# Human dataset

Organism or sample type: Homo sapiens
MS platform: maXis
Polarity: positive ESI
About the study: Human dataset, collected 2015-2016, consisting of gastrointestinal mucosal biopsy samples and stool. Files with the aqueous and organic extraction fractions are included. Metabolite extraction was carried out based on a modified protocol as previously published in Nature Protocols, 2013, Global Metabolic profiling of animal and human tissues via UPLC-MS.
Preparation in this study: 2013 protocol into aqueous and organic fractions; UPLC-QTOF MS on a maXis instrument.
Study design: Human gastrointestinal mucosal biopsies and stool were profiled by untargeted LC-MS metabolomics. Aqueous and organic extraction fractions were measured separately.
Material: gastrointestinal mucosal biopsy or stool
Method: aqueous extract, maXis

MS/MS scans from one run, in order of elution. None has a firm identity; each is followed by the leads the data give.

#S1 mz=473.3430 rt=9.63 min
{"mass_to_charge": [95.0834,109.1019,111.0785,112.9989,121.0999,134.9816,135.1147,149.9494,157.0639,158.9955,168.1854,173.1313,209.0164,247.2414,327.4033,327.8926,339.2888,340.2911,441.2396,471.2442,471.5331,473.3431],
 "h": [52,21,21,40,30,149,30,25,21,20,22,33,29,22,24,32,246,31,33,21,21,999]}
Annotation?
By mass alone: 109.1019 C8H13+.

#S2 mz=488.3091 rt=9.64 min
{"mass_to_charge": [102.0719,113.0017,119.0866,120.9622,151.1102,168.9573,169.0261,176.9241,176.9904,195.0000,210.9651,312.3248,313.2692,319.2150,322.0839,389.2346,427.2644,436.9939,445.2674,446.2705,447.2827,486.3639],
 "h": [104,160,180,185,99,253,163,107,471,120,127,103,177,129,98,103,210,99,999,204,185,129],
 "assignment": ["","","","","C10H15O+","","","","C3H7NaO5P+","","","C20H42NO+","","","","","","","C21H43NaO6P+ (C2H5N lost)","","",""]}
Best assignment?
Likely the lipid LPE O-18:1 (C23H48NO6P, [M+Na]+). Estimated probability 0.76.

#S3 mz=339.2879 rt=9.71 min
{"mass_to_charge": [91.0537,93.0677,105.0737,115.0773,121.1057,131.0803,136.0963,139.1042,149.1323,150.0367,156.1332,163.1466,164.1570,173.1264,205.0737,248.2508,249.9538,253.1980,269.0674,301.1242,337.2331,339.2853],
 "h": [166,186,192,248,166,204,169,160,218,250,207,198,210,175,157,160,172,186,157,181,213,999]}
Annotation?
Best ion formula, uncertain: C21H39O3+. Some main peaks are unassigned, so the spectrum may be mixed.

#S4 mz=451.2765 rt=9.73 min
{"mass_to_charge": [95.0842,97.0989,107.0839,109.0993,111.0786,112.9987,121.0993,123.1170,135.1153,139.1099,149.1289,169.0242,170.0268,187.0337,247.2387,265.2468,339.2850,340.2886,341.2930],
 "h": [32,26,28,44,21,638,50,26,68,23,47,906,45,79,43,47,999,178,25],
 "assignment": ["","","","","","CH6O4P+","C9H13+","","C10H15+","","","C4H10O5P+","","","","","","",""]}
Annotation?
The ion is C22H44O7P+. Likely class: Glycerophospholipids. Estimated probability 0.96.

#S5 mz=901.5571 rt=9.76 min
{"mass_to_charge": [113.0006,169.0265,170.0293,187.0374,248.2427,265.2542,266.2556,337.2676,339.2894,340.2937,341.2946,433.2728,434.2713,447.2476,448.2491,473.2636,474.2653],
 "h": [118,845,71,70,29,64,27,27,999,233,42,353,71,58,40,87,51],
 "assignment": ["CH6O4P+","","","","","","","","C21H39O3+","","","","","","","",""]}
Best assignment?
Best ion formula, uncertain: C44H87O14P2+. Likely class: Glycerophospholipids. Another ion of the same compound would help confirm this. Estimated probability 0.88.

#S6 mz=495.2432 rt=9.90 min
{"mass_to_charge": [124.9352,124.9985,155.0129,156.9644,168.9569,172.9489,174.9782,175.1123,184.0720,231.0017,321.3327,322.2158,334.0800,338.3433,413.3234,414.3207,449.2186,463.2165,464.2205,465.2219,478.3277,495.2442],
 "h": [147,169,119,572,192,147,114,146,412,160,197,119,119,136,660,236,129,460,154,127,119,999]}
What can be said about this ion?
Neutral losses: CH4O to 463.2165.

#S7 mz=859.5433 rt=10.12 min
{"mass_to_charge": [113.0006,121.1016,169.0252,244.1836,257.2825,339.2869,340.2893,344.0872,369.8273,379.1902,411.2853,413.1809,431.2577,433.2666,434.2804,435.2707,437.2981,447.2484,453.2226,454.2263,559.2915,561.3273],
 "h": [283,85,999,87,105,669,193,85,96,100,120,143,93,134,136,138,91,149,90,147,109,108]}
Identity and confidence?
By mass alone: 121.1016 C9H13+.

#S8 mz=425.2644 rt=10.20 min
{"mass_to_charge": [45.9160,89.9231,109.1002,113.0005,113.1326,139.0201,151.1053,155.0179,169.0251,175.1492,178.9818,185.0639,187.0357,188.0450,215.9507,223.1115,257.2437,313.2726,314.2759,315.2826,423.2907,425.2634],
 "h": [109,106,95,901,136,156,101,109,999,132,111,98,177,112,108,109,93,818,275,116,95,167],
 "assignment": ["","","C8H13+","CH6O4P+","C8H17+","","","","C4H10O5P+","","","","C4H12O6P+","","","","","C19H37O3+","","","","precursor"]}
What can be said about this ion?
Ion C20H42O7P+, likely [M+H]+ of C20H41O7P; structure open. Estimated probability 0.76.
Structure candidates for C20H41O7P [M+H]+, most likely first: CCCCCCCCCCCCCCCC(=O)OCC(O)COP(=O)(O)OC: 0.44 | (4-hexadecanoyloxy-1,1-dihydroxybutyl)phosphonic acid, CCCCCCCCCCCCCCCC(=O)OCCCC(O)(O)P(=O)(O)O: 0.05 | (4-hexadecanoyloxy-4,4-dihydroxybutyl)phosphonic acid, CCCCCCCCCCCCCCCC(=O)OC(O)(O)CCCP(=O)(O)O: 0.04 | not listed: 0.47
